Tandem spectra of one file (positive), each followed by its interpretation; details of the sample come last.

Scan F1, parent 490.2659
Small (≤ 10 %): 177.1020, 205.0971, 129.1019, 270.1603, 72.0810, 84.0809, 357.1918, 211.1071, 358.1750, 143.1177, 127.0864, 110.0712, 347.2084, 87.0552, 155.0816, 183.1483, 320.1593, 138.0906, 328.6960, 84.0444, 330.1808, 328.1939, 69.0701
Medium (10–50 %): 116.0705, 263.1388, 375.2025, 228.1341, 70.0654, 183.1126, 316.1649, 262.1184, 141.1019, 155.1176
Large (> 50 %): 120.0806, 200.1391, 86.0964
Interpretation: Ion formula probably C24H36N5O6+. This spectrum alone may not be enough to confirm it. Retention 193 s.
Structure candidates for C24H35N5O6 [M+H]+, most likely first: 0.14 CC(C)C(NC(=O)C1CCCN1C(=O)C(Cc1ccccc1)NC(=O)C(N)CCC(N)=O)C(=O)O (in silico); 0.86 other
Fragment ions: 375.2025 = C19H27N4O4+; 358.1750 = C19H24N3O4+; 357.1918 = C19H25N4O3+; 316.1649 = C17H22N3O3+; 270.1603 = C16H20N3O+; 263.1388 = C14H19N2O3+; 262.1184 = C13H16N3O3+; 228.1341 = C10H18N3O3+; 211.1071 = C10H15N2O3+; 205.0971 = C11H13N2O2+; 200.1391 = C9H18N3O2+; 183.1126 = C9H15N2O2+; 177.1020 = C10H13N2O+; 155.1176 = C8H15N2O+; 141.1019 = C7H13N2O+; 129.1019 = C6H13N2O+; 120.0806 = C8H10N+; 116.0705 = C5H10NO2+; 86.0964 = C5H12N+; 84.0809 = C5H10N+; 72.0810 = C4H10N+; 70.0654 = C4H8N+

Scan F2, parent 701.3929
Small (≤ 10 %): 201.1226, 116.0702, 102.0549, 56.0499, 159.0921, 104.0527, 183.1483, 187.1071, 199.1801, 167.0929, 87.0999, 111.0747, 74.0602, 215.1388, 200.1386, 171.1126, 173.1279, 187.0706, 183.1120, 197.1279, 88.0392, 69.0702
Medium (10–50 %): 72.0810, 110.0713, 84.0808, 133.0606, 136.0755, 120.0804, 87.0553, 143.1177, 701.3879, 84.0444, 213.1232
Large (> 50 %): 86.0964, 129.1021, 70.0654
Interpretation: Small ions: 173.1279 C8H17N2O2+, 171.1126 C8H15N2O2+, 167.0929 C7H11N4O+, 143.1177 C7H15N2O+, 136.0755 C8H10NO+, 129.1021 C6H13N2O+, 120.0804 C8H10N+, 116.0702 C5H10NO2+, 110.0713 C5H8N3+, 102.0549 C4H8NO2+, 87.0553 C3H7N2O+, 86.0964 C5H12N+, 84.0808 C5H10N+, 84.0444 C4H6NO+, 74.0602 C3H8NO+, 72.0810 C4H10N+, 70.0654 C4H8N+, 56.0499 C3H6N+. Possible markers: 136.0755 (tyrosine immonium), 120.0804 (phenylalanine immonium), 110.0713 (histidine immonium). Retention 194 s.

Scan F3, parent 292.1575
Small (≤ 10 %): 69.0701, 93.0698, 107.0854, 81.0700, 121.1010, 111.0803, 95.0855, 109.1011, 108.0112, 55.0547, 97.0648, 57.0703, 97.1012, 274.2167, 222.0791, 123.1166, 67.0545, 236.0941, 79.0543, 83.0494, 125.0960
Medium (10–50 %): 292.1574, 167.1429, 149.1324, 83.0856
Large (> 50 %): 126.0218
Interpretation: A weak lead: FA 11:1 amide of taurine, C13H25NO4S, [M+H]+. Retention 195 s.
Fragment ions: 292.1574 = precursor; 167.1429 = C11H19O+; 149.1324 = C11H17+; 126.0218 = C2H8NO3S+; 121.1010 = C9H13+; 111.0803 = C7H11O+; 107.0854 = C8H11+; 95.0855 = C7H11+; 93.0698 = C7H9+; 83.0856 = C6H11+; 81.0700 = C6H9+; 69.0701 = C5H9+

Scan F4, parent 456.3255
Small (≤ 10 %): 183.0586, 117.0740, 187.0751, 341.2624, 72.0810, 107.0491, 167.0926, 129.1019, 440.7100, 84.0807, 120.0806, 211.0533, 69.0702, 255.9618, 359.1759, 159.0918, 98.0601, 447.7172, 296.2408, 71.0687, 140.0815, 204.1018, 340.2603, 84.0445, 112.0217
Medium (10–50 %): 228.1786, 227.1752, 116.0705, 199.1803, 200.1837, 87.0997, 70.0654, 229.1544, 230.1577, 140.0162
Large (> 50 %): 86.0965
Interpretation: Ion C23H43N4O5+, likely [M+H]+ of C23H42N4O5; structure open. The selected precursor is its M+1 isotope peak. Retention 196 s.

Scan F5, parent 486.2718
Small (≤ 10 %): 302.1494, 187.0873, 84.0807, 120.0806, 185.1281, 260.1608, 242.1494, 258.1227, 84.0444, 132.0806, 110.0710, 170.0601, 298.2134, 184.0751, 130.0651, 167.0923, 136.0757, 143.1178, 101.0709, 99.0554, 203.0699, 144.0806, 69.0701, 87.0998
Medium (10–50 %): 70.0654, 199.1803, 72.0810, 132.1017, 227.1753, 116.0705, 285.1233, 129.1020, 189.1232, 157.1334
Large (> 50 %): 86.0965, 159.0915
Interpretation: Small ions: 159.0915 C10H11N2+, 157.1334 C8H17N2O+, 132.1017 C6H14NO2+, 129.1020 C6H13N2O+, 120.0806 C8H10N+, 116.0705 C5H10NO2+, 86.0965 C5H12N+, 84.0807 C5H10N+, 84.0444 C4H6NO+, 72.0810 C4H10N+, 70.0654 C4H8N+. Possible markers: 159.0915 (tryptophan immonium), 70.0654 (proline immonium). Retention 197 s.

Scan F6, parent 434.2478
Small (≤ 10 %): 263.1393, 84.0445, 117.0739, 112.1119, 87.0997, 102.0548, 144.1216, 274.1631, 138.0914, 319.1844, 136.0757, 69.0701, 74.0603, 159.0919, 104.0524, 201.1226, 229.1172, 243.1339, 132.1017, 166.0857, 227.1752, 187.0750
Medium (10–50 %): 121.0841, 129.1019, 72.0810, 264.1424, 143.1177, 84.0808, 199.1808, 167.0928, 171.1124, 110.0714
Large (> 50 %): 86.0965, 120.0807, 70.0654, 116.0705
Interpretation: Ion C22H33N4O5+, likely [M+H]+ of C22H32N4O5; structure open. The selected precursor is its M+1 isotope peak. Retention 198 s.

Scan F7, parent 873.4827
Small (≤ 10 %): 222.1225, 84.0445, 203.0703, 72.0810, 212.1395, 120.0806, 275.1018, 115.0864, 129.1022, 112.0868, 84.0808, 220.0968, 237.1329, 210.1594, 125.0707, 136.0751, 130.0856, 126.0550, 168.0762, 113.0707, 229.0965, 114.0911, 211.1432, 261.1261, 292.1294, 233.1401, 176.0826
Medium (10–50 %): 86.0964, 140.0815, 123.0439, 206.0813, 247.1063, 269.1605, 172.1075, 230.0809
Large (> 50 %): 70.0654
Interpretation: Small ions: 172.1075 C7H14N3O2+, 140.0815 C6H10N3O+, 129.1022 C6H13N2O+, 123.0439 C7H7O2+, 120.0806 C8H10N+, 115.0864 C5H11N2O+, 112.0868 C5H10N3+, 86.0964 C5H12N+, 84.0808 C5H10N+, 84.0445 C4H6NO+, 72.0810 C4H10N+, 70.0654 C4H8N+. Possible markers: 86.0964 (leucine or isoleucine immonium), 70.0654 (proline immonium). Retention 199 s.

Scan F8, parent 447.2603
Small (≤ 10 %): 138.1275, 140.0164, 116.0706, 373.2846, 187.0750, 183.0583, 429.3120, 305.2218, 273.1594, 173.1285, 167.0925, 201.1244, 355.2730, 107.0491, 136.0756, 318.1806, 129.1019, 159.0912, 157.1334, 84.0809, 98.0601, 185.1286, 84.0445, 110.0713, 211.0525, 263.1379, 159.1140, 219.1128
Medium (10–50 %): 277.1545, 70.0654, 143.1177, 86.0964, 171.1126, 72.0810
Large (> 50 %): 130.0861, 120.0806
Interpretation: Ion C23H35N4O5+, likely [M+H]+ of C23H34N4O5; structure open. This scan alone may not settle the call. Retention 200 s.
Fragment ions: 277.1545 = C15H21N2O3+; 171.1126 = C8H15N2O2+; 143.1177 = C7H15N2O+; 138.1275 = C9H16N+; 130.0861 = C6H12NO2+; 120.0806 = C8H10N+; 116.0706 = C5H10NO2+; 86.0964 = C5H12N+; 72.0810 = C4H10N+; 70.0654 = C4H8N+

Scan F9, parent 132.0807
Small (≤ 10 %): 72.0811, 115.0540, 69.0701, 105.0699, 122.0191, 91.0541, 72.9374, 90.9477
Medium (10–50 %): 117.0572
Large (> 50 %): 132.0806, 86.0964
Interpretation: The ion is C9H10N+. Retention 201 s.

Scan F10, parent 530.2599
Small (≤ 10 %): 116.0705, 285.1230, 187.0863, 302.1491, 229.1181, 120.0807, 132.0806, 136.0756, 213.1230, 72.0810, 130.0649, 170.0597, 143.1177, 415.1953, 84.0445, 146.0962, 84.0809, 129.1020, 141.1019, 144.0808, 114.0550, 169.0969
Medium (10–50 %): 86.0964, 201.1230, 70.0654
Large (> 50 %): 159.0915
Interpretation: Ion C26H36N5O7+, likely [M+H]+ of C26H35N5O7; structure open. Retention 202 s.
Fragment ions: 302.1491 = C16H20N3O3+; 285.1230 = C16H17N2O3+; 229.1181 = C10H17N2O4+; 201.1230 = C9H17N2O3+; 187.0863 = C11H11N2O+; 159.0915 = C10H11N2+; 116.0705 = C5H10NO2+; 86.0964 = C5H12N+; 70.0654 = C4H8N+

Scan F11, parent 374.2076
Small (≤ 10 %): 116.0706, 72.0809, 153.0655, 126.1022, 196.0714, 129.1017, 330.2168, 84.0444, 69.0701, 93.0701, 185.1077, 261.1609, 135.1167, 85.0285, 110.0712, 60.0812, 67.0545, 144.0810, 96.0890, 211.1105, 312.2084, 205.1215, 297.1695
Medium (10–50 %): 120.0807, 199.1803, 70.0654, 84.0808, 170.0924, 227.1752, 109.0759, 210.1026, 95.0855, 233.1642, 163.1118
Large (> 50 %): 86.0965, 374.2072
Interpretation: Ranked ion formulas (unconfirmed): C20H28N3O4+ 0.59. The first would be C20H27N3O4 as [M+H]+. If C20H28N3O4+: assigned ions: 330.2168 C19H28N3O2+, 233.1642 C14H21N2O+, 227.1752 C12H23N2O2+, 210.1026 C13H12N3+, 199.1803 C11H23N2O+, 196.0714 C8H10N3O3+, 185.1077 C12H13N2+, 170.0924 C7H12N3O2+, 163.1118 C11H15O+, 153.0655 C7H9N2O2+, 135.1167 C10H15+, 129.1017 C6H13N2O+, 126.1022 C6H12N3+, 120.0807 C8H10N+, 116.0706 C5H10NO2+, 110.0712 C5H8N3+, 109.0759 C6H9N2+, 95.0855 C7H11+, 93.0701 C7H9+, 86.0965 C5H12N+, 85.0285 C4H5O2+, 84.0808 C5H10N+, 84.0444 C4H6NO+, 72.0809 C4H10N+, 70.0654 C4H8N+, 69.0701 C5H9+, 60.0812 C3H10N+. Retention 204 s.

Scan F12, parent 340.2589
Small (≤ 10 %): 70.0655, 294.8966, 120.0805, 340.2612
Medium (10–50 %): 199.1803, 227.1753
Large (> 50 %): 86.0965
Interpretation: Ion formula probably C18H34N3O3+. Another ion of the same compound would help confirm this. Retention 205 s.
Fragment ions: 340.2612 = precursor; 227.1753 = C12H23N2O2+; 199.1803 = C11H23N2O+; 86.0965 = C5H12N+

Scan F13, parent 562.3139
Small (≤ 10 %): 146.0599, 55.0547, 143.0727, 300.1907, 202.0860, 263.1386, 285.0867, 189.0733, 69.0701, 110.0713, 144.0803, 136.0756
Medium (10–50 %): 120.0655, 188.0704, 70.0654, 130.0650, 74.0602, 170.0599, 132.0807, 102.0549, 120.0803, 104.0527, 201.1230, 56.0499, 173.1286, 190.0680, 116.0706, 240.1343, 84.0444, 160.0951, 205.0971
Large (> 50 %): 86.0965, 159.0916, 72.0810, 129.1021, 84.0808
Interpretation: Small ions: 173.1286 C8H17N2O2+, 159.0916 C10H11N2+, 132.0807 C9H10N+, 130.0650 C9H8N+, 129.1021 C6H13N2O+, 120.0803 C8H10N+, 120.0655 C4H10NO3+, 116.0706 C5H10NO2+, 102.0549 C4H8NO2+, 86.0965 C5H12N+, 84.0808 C5H10N+, 84.0444 C4H6NO+, 74.0602 C3H8NO+, 72.0810 C4H10N+, 70.0654 C4H8N+, 69.0701 C5H9+, 56.0499 C3H6N+, 55.0547 C4H7+. Possible markers: 159.0916 (tryptophan immonium), 130.0650 (indole methylene), 120.0803 (phenylalanine immonium). Retention 205 s.

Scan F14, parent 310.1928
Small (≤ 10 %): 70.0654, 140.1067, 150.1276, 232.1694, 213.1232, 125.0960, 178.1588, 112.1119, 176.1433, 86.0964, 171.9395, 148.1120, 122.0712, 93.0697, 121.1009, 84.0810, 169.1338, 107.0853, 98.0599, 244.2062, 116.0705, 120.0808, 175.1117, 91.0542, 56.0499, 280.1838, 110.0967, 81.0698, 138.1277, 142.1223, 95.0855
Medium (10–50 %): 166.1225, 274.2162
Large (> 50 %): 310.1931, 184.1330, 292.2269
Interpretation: Neutral losses: HCl to 274.2162. Small ions: 166.1225 C10H16NO+, 150.1276 C10H16N+, 140.1067 C8H14NO+, 125.0960 C8H13O+, 70.0654 C4H8N+. Retention 205 s.

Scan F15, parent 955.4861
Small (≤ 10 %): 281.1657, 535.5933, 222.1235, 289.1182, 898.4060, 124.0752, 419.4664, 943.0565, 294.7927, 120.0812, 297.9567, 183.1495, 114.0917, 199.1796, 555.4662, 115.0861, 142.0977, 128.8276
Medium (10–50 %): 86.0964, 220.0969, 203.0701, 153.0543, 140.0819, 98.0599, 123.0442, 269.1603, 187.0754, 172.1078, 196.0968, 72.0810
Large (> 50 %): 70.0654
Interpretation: Small ions: 172.1078 C7H14N3O2+, 153.0543 C8H9O3+, 142.0977 C6H12N3O+, 140.0819 C6H10N3O+, 124.0752 C7H10NO+, 123.0442 C7H7O2+, 115.0861 C5H11N2O+, 114.0917 C6H12NO+, 98.0599 C5H8NO+, 86.0964 C5H12N+, 72.0810 C4H10N+, 70.0654 C4H8N+. Possible markers: 86.0964 (leucine or isoleucine immonium), 70.0654 (proline immonium). Retention 207 s.

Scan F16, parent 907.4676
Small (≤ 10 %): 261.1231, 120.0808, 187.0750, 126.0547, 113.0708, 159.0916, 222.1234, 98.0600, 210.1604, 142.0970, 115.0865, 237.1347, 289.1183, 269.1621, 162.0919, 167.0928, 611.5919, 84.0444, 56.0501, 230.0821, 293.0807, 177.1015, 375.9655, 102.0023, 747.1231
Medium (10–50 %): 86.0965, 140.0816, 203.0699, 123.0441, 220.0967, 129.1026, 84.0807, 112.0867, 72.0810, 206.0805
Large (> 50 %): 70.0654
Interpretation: Small ions: 167.0928 C7H11N4O+, 159.0916 C10H11N2+, 142.0970 C6H12N3O+, 140.0816 C6H10N3O+, 129.1026 C6H13N2O+, 126.0547 C6H8NO2+, 123.0441 C7H7O2+, 120.0808 C8H10N+, 115.0865 C5H11N2O+, 113.0708 C5H9N2O+, 112.0867 C5H10N3+, 98.0600 C5H8NO+, 86.0965 C5H12N+, 84.0807 C5H10N+, 84.0444 C4H6NO+, 72.0810 C4H10N+, 70.0654 C4H8N+. Possible markers: 86.0965 (leucine or isoleucine immonium), 70.0654 (proline immonium). Retention 210 s.

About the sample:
Source given for the study: environmental samples
Acquired on: Q Exactive
Run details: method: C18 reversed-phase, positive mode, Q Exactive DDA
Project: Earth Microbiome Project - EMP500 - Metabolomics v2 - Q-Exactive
